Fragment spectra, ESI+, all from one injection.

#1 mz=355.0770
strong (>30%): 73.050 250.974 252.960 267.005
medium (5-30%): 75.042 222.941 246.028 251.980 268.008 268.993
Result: Likely inorganic or metal-containing ion. Estimated probability 0.80. RT = 788 s

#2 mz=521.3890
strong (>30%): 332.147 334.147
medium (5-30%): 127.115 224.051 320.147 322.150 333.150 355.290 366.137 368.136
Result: Best ion formula, uncertain: C31H53O6+. A better scan would help confirm this. Some main peaks are unassigned, so the spectrum may be mixed. RT = 889 s

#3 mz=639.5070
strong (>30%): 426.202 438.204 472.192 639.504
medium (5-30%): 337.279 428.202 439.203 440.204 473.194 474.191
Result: Best ion formula, uncertain: C41H67O5+. A better scan would help confirm this. Some main peaks are unassigned, so the spectrum may be mixed. RT = 789 s

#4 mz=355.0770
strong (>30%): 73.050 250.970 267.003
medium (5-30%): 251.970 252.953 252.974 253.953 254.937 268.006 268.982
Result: Likely inorganic or metal-containing ion. Estimated probability 0.80. RT = 793 s

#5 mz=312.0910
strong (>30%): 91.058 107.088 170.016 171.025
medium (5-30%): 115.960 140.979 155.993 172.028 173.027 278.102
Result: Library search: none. No formula scored well. Neutral losses: H2S to 278.102. RT = 845 s

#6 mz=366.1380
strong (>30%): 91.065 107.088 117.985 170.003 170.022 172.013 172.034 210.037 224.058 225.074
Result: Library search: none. No formula scored well. RT = 915 s

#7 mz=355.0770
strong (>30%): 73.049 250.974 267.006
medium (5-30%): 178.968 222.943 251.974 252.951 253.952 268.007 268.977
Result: Likely inorganic or metal-containing ion. Estimated probability 0.80. RT = 789 s

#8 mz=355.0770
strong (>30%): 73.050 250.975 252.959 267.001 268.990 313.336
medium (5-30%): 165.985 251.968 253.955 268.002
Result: Likely inorganic or metal-containing ion. A better scan would help confirm this. Estimated probability 0.78. RT = 794 s

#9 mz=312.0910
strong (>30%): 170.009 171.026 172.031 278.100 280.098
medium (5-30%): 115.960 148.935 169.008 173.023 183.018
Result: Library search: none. No formula scored well. Fragments with one fitting formula: 170.009 C6H4NO5+. RT = 842 s

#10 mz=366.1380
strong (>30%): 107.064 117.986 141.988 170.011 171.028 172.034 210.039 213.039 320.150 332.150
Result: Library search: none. No formula scored well. Neutral losses: H2S to 332.150. RT = 912 s

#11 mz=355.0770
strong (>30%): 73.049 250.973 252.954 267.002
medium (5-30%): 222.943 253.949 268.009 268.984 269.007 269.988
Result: Likely inorganic or metal-containing ion. Estimated probability 0.80. RT = 789 s

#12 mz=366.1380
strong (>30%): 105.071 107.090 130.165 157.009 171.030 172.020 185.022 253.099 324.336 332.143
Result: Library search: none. No formula scored well. Fragments with one fitting formula: 105.071 C8H9+. RT = 919 s

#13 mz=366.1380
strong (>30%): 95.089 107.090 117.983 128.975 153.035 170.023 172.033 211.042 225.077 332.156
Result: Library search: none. No formula scored well. RT = 907 s

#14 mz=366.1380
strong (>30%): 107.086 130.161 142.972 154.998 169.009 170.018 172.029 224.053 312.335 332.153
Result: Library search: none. No formula scored well. Fragments with one fitting formula: 107.086 C8H11+. RT = 920 s

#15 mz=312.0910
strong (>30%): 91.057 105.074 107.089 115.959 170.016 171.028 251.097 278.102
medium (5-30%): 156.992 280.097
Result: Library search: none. No formula scored well. Neutral losses: H2S to 278.102. RT = 848 s

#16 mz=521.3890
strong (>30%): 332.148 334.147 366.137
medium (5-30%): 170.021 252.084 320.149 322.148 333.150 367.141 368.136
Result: Best ion formula, uncertain: C31H53O6+. A better scan would help confirm this. Some main peaks are unassigned, so the spectrum may be mixed. RT = 890 s

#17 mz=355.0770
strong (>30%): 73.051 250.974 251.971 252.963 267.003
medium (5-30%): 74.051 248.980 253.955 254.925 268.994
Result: Likely inorganic or metal-containing ion. Estimated probability 0.80. RT = 794 s

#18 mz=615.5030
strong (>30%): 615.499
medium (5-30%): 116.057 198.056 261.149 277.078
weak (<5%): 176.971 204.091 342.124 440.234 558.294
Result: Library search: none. No formula scored well. RT = 911 s

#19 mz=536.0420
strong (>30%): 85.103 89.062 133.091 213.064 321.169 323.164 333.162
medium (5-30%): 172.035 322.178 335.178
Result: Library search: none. No formula scored well. RT = 817 s

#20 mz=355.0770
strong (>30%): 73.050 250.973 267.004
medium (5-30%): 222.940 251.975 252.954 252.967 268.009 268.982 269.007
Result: Likely inorganic or metal-containing ion. Estimated probability 0.80. RT = 792 s

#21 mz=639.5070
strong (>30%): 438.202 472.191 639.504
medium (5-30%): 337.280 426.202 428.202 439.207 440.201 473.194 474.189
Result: Best ion formula, uncertain: C41H67O5+. A better scan would help confirm this. Some main peaks are unassigned, so the spectrum may be mixed. RT = 791 s

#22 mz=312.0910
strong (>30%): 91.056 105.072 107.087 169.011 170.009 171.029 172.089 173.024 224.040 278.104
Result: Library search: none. No formula scored well. Fragments with one fitting formula: 170.009 C6H4NO5+. RT = 851 s

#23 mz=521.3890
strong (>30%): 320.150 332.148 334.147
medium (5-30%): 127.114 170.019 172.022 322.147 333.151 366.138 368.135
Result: Best ion formula, uncertain: C31H53O6+. A better scan would help confirm this. Some main peaks are unassigned, so the spectrum may be mixed. RT = 887 s

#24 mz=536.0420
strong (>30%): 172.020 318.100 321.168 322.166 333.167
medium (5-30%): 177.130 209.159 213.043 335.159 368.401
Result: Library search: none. No formula scored well. RT = 808 s

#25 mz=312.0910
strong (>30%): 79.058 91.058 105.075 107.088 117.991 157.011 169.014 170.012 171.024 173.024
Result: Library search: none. No formula scored well. RT = 840 s

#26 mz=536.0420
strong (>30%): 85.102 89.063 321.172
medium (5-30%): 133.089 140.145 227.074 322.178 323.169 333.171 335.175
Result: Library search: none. No formula scored well. Fragments with one fitting formula: 85.102 C6H13+. RT = 817 s

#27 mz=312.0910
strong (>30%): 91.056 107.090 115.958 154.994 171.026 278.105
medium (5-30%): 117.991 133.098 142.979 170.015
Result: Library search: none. No formula scored well. Fragments with one fitting formula: 133.098 C5H13N2O2+. RT = 839 s

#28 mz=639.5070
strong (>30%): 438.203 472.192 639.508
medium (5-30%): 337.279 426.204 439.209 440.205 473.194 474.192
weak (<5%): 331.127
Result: Best ion formula, uncertain: C41H67O5+. A better scan would help confirm this. Some main peaks are unassigned, so the spectrum may be mixed. RT = 792 s

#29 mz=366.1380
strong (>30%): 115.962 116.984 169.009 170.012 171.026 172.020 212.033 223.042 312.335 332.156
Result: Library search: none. No formula scored well. RT = 916 s

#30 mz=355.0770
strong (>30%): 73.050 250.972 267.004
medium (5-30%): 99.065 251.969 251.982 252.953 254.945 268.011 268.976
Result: Likely inorganic or metal-containing ion. Estimated probability 0.80. RT = 793 s

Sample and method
Species: Bacillus velezensis and Gaeumannomyces graminis
Mass spectrometer: Xevo G2 Q-Tof
Preparation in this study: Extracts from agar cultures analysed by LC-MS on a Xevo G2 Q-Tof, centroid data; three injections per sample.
Sample: treatment: co-culture with G. graminis; setting: co-culture zone, pathogen side
Study: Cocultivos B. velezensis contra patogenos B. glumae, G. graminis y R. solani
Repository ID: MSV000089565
